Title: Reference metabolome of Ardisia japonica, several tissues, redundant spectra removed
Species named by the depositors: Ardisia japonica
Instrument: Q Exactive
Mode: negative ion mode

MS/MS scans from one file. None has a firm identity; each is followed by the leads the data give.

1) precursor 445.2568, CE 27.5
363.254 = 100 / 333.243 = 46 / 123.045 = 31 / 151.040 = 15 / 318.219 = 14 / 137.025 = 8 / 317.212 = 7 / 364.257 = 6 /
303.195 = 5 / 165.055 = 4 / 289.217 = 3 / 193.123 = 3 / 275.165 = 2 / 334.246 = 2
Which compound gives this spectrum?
By mass alone: 123.045 C7H7O2-. No formula scored well. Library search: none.

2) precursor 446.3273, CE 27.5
137.061 = 100 "C8H9O2-" / 411.102 = 34 / 403.322 = 33 "C26H43O3- (HNCO lost)" / 81.034 = 19 "C5H5O-" / 321.207 = 16 "C19H29O4-" / 123.009 = 15 / 125.873 = 10 / 241.908 = 8 /
248.882 = 7 / 410.107 = 5 / 59.014 = 5 "C2H3O2-" / 273.896 = 5 / 356.303 = 5 / 402.307 = 4 / 418.074 = 4 / 377.266 = 4 /
157.863 = 4 / 123.045 = 3 / 65.960 = 3 / 99.066 = 3
What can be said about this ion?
Tentative composition C27H44NO4-.

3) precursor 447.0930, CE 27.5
192.006 = 100 / 207.030 = 58 "C10H7O5-" / 447.093 = 31 "precursor" / 300.028 = 18 "C15H8O7-•" / 301.035 = 15 "C15H9O7-" / 193.014 = 14 "C9H5O5-" / 164.011 = 11 / 271.025 = 11 /
239.056 = 9 "C11H11O6-" / 234.017 = 8 / 255.030 = 6 / 249.040 = 5 "C12H9O6-" / 194.022 = 5 / 59.014 = 4 "C2H3O2-" / 137.024 = 4 "C7H5O3-" / 136.016 = 4 /
151.004 = 4 / 93.035 = 4 / 179.035 = 3 / 178.998 = 3 / 190.027 = 3 / 206.022 = 2 / 327.073 = 2 / 205.014 = 2 /
208.034 = 2
What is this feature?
[M-H]- of C21H20O11; best candidate, uncertain: COc1c(O)cc2c(c1O)C1OC(COC(=O)c3ccc(O)cc3)C(O)C(O)C1OC2=O.
Possible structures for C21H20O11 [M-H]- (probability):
COc1c(O)cc2c(c1O)C1OC(COC(=O)c3ccc(O)cc3)C(O)C(O)C1OC2=O 63%
COc1c(O)cc2c(c1O)C1OC(CO)C(OC(=O)c3ccc(O)cc3)C(O)C1OC2=O 12%
none of these 25%

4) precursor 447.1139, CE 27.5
447.114 = 100 "precursor" / 152.012 = 92 "C7H4O4-•" / 108.022 = 53 "C6H4O2-•" / 109.030 = 19 "C6H5O2-" / 71.014 = 5 "C3H3O2-" / 161.046 = 4 "C6H9O5-" / 153.018 = 4 / 101.025 = 4 /
163.040 = 3 / 59.014 = 3 / 123.045 = 3 / 85.030 = 3 / 151.041 = 3 / 99.009 = 2 / 113.025 = 2 / 73.030 = 2 /
125.024 = 2
Identity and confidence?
[M-H]- of C18H24O13; a weak lead is O=C(O)c1cc(OC2OC(CO)C(O)C(O)C2OC2OCC(O)(CO)C2O)ccc1O or something close to it. Class: Organooxygen compounds.
Possible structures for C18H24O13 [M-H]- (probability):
O=C(O)c1cc(OC2OC(CO)C(O)C(O)C2OC2OCC(O)(CO)C2O)ccc1O 64%
none of these 36%

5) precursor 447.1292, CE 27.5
243.066 = 100 "C14H11O4-" / 152.012 = 82 "C7H4O4-•" / 242.058 = 79 "C14H10O4-•" / 107.012 = 74 / 135.009 = 74 / 151.004 = 62 / 125.024 = 60 "C6H5O3-" / 69.033 = 48 /
108.020 = 34 / 447.135 = 33 / 97.028 = 32 / 79.018 = 27 / 300.027 = 12 "C15H8O7-•" / 301.034 = 9 / 177.019 = 7 "C9H5O4-" / 59.013 = 6 /
123.009 = 6 / 271.025 = 5 / 339.072 = 5 "C15H15O9-" / 244.070 = 4 / 163.040 = 4 "C9H7O3-" / 79.023 = 4 / 153.017 = 4 / 109.028 = 4 /
121.028 = 3 / 255.030 = 3 / 285.077 = 3 / 136.015 = 3 / 387.112 = 3 / 95.012 = 2
Identity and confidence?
[M-H]- of C22H24O10; a weak lead is CC(=O)OC1C(Oc2ccc(O)cc2C(=O)OCc2ccccc2)OC(CO)C(O)C1O or something close to it. Class: Organooxygen compounds.

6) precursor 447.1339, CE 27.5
447.134 = 100 "precursor" / 78.959 = 39 "O3P-" / 149.001 = 18 "C4H6O4P-" / 96.970 = 2 "H2O4P-" / 431.101 = 2 / 179.012 = 2 "C5H8O5P-" / 158.925 = 1 / 300.027 = 1 /
62.964 = 1 / 301.034 = 1 / 417.120 = 1 / 205.160 = 1
What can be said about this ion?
Tentative composition C19H29O8P2-.
Possible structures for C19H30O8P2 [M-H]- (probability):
CC(C)(C)c1ccc(OP2(=O)OCC3(COP(=O)(O)OC3)CO2)c(C(C)(C)C)c1 47%
none of these 53%

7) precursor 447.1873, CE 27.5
300.027 = 100 / 211.134 = 95 "C12H19O3-" / 301.035 = 85 / 125.024 = 80 "C6H5O3-" / 403.196 = 64 "C19H31O9- (CO2 lost)" / 59.014 = 58 "C2H3O2-" / 271.024 = 56 / 161.024 = 33 "C9H5O3-" /
361.186 = 30 "C17H29O8- (C3H2O3 lost)" / 255.030 = 29 / 153.019 = 22 "C7H5O4-" / 109.030 = 22 "C6H5O2-" / 387.108 = 21 / 71.014 = 19 "C3H3O2-" / 151.004 = 19 / 271.060 = 16 /
101.024 = 16 "C4H5O3-" / 96.960 = 14 / 243.030 = 13 "C13H7O5-" / 287.056 = 12 / 113.024 = 12 "C5H5O3-" / 85.030 = 11 "C4H5O2-" / 253.093 = 11 "C9H17O8-" / 178.998 = 10 /
57.035 = 10 "C3H5O-" / 89.024 = 10 "C3H5O3-" / 73.030 = 8 "C3H5O2-" / 61.988 = 8 / 83.014 = 8 "C4H3O2-" / 199.134 = 7 "C11H19O3-" / 343.176 = 7 "C17H27O7-" / 243.066 = 6 "C14H11O4-" /
183.138 = 5 "C11H19O2-" / 302.038 = 5 / 107.014 = 5 / 227.034 = 5 "C13H7O4-"
What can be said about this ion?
Tentative composition C20H31O11-.

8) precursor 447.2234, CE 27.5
211.134 = 100 "C12H19O3-" / 300.027 = 30 / 301.035 = 23 / 271.025 = 17 / 253.093 = 11 "C9H17O8-" / 59.014 = 11 "C2H3O2-" / 255.030 = 8 / 447.221 = 8 "precursor" /
183.139 = 6 "C11H19O2-" / 101.024 = 5 "C4H5O3-" / 151.004 = 5 / 71.014 = 5 "C3H3O2-" / 212.137 = 4 / 89.024 = 3 / 243.030 = 3 / 73.029 = 2 /
113.025 = 2 / 178.998 = 2 / 161.045 = 2
Best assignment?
Ion C21H35O10-, likely [M-H]- of C21H36O10; structure open.

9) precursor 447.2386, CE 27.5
359.259 = 100 "C23H35O3- (C2O4 lost)" / 429.228 = 96 "C25H33O6- (H2O lost)" / 447.238 = 93 "precursor" / 108.022 = 47 "C6H4O2-•" / 403.247 = 34 / 385.236 = 31 / 300.027 = 25 / 301.035 = 23 /
271.025 = 21 / 122.037 = 17 "C7H6O2-•" / 357.244 = 16 "C23H33O3- (C2H2O4 lost)" / 316.240 = 10 / 411.104 = 9 / 360.260 = 9 / 135.045 = 8 "C8H7O2-" / 255.029 = 8 /
359.218 = 8 / 285.041 = 7 / 341.246 = 7 / 430.232 = 6 / 163.040 = 6 "C9H7O3-" / 95.014 = 6 "C5H3O2-" / 61.988 = 6 / 150.032 = 5 /
70.986 = 5 / 124.017 = 5 / 246.886 = 5 / 59.014 = 4 "C2H3O2-" / 402.997 = 4 / 59.964 = 4 / 162.839 = 4
Which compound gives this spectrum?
Ion C25H35O7-, likely [M-H]- of C25H36O7; structure open.

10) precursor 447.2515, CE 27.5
279.233 = 100 "C18H31O2-" / 152.996 = 15 "C3H6O5P-" / 78.959 = 13 "O3P-" / 447.250 = 9 "precursor" / 280.236 = 7 / 300.028 = 5 / 110.986 = 4 / 301.036 = 4 /
185.022 = 3 / 225.008 = 3 / 271.024 = 3
What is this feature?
[M-H]- of C22H41O7P; a weak lead is CCCCCC=CCC=CCCCCCCCC(=O)OCC(O)COP(=O)(O)OC or something close to it. Class: Glycerophospholipids.
Possible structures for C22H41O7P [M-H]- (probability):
CCCCCC=CCC=CCCCCCCCC(=O)OCC(O)COP(=O)(O)OC 53%
CCCCCC=CCC=CCCCCCCCC(=O)OC(CO)COP(=O)(O)OC (in silico) 6%
none of these 41%

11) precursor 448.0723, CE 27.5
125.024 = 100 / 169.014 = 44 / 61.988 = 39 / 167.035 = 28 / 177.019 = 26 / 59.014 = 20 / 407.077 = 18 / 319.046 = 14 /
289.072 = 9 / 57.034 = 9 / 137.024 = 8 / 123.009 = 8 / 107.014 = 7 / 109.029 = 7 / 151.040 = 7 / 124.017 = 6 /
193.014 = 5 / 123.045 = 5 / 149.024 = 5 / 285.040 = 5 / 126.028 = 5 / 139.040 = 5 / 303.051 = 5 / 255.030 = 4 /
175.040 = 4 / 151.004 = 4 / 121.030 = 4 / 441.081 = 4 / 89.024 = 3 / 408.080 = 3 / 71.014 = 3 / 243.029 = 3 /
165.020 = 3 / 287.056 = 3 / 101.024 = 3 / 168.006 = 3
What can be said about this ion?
By mass alone: 125.024 C6H5O3-, 123.045 C7H7O2-, 109.029 C6H5O2-, 59.014 C2H3O2-, 57.034 C3H5O-. Formula candidates: C16H18NO14- (score 0.29, explains 95%); C20H20NO7P2- (score 0.17, explains 95%). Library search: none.

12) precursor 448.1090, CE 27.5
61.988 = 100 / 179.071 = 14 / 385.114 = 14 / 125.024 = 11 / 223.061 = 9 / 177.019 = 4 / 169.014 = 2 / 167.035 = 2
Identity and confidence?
Formula candidates: C17H22NO13- (score 0.83, explains 97%). If C17H22NO13-: assigned ions: 223.061 C11H11O5-, 179.071 C10H11O3-, 125.024 C6H5O3-. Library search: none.

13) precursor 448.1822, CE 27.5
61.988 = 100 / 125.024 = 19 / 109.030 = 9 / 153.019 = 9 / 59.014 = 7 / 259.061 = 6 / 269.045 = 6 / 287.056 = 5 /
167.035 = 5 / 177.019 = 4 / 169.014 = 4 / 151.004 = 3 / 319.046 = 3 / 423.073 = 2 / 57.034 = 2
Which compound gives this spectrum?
By mass alone: 125.024 C6H5O3-, 109.030 C6H5O2-, 59.014 C2H3O2-. No formula scored well. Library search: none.

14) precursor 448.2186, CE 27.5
140.072 = 100 "C7H10NO2-" / 59.014 = 92 "C2H3O2-" / 125.025 = 56 "C6H5O3-" / 405.213 = 45 "C19H33O9- (HNCO lost)" / 89.024 = 43 "C3H5O3-" / 167.108 = 41 "C10H15O2-" / 101.024 = 30 "C4H5O3-" / 119.035 = 27 "C4H7O4-" /
169.014 = 27 "C7H5O5-" / 71.014 = 26 "C3H3O2-" / 179.056 = 19 "C6H11O6-" / 161.045 = 17 "C6H9O5-" / 167.035 = 17 "C8H7O4-" / 57.034 = 15 "C3H5O-" / 109.029 = 15 "C6H5O2-" / 177.020 = 14 "C9H5O4-" /
153.019 = 12 "C7H5O4-" / 61.988 = 11 / 149.097 = 11 "C10H13O-" / 113.024 = 11 "C5H5O3-" / 225.149 = 11 "C13H21O3-" / 243.030 = 11 "C13H7O5-" / 73.029 = 10 "C3H5O2-" / 151.040 = 9 "C8H7O3-" /
85.030 = 8 "C4H5O2-" / 143.035 = 8 "C6H7O4-" / 243.159 = 8 / 161.024 = 7 "C9H5O3-" / 448.221 = 6 "precursor" / 319.045 = 6 / 242.991 = 6 / 160.061 = 6 "C6H10NO4-" /
115.130 = 6 / 303.049 = 6 / 92.039 = 6 / 94.907 = 6
Best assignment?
Tentative composition C20H34NO10-.

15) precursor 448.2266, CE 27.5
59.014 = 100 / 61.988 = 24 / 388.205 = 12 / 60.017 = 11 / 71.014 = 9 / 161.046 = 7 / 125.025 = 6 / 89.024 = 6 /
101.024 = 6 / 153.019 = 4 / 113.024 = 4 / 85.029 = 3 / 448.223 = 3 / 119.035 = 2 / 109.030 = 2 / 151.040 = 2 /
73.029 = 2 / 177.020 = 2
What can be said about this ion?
Losses from the precursor: C2H4O2 to 388.205. By mass alone: 161.046 C6H9O5-, 125.025 C6H5O3-, 101.024 C4H5O3-, 89.024 C3H5O3-, 71.014 C3H3O2-, 59.014 C2H3O2-. No formula scored well. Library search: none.

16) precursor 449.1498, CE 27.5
449.149 = 100 "precursor" / 78.959 = 62 "O3P-" / 80.975 = 31 "H2O3P-" / 62.964 = 26 / 355.168 = 22 "C18H28O5P- (CH3O3P lost)" / 385.178 = 20 / 149.001 = 13 "C4H6O4P-" / 205.159 = 7 "C14H21O-" /
242.983 = 5 "C5H9O7P2-" / 355.208 = 2 / 59.014 = 2 / 61.988 = 2 / 285.124 = 2 / 179.012 = 1 / 152.996 = 1
What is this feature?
Ion C19H31O8P2-, likely [M-H]- of C19H32O8P2; structure open.
